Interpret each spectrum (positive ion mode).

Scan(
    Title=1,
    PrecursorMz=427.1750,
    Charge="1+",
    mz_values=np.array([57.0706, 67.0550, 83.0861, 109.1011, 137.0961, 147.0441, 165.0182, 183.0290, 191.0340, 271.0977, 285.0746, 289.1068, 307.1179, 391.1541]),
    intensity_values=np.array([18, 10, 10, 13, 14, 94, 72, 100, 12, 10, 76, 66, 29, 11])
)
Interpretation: Likely formula C24H26O7 ([M+H]+, ion C24H27O7+). RT 342 s.
Peak formulas, by exact mass: 57.0706: C4H9+; 67.0550: C5H7+; 83.0861: C6H11+; 109.1011: C8H13+; 137.0961: C9H13O+; 147.0441: C9H7O2+; 165.0182: C8H5O4+; 183.0290: C8H7O5+; 191.0340: C10H7O4+; 271.0977: C16H15O4+; 289.1068: C16H17O5+; 307.1179: C16H19O6+; 391.1541: C24H23O5+ (2 H2O lost)

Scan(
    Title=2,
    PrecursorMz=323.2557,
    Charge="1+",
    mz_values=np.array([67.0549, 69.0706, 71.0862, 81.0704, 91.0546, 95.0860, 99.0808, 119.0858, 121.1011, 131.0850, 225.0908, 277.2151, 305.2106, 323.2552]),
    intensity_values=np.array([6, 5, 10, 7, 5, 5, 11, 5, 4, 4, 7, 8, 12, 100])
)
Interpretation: Tentative composition C18H36NaO3+. Another ion of the same compound would help confirm this. RT 343 s.
Peak formulas, by exact mass: 67.0549: C5H7+; 69.0706: C5H9+; 71.0862: C5H11+; 81.0704: C6H9+; 91.0546: C7H7+; 95.0860: C7H11+; 99.0808: C6H11O+; 119.0858: C9H11+; 121.1011: C9H13+; 277.2151: C16H30NaO2+ (C2H6O lost); 323.2552: C18H36NaO3+ precursor

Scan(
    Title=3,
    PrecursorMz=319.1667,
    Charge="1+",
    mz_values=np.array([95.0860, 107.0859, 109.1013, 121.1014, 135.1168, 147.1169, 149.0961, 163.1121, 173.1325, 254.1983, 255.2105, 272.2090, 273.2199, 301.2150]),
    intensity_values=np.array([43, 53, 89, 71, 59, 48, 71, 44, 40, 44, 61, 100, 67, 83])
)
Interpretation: The ion is C20H24NaO2+. Another ion of the same compound would help confirm this. RT 344 s.
Peak formulas, by exact mass: 95.0860: C7H11+; 107.0859: C8H11+; 109.1013: C8H13+; 121.1014: C9H13+; 135.1168: C10H15+; 147.1169: C11H15+; 149.0961: C10H13O+; 163.1121: C11H15O+; 173.1325: C13H17+

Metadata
Acquired on: Q Exactive
This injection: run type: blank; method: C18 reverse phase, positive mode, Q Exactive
Study: ONR Primary - Stool and Plasma
Tags: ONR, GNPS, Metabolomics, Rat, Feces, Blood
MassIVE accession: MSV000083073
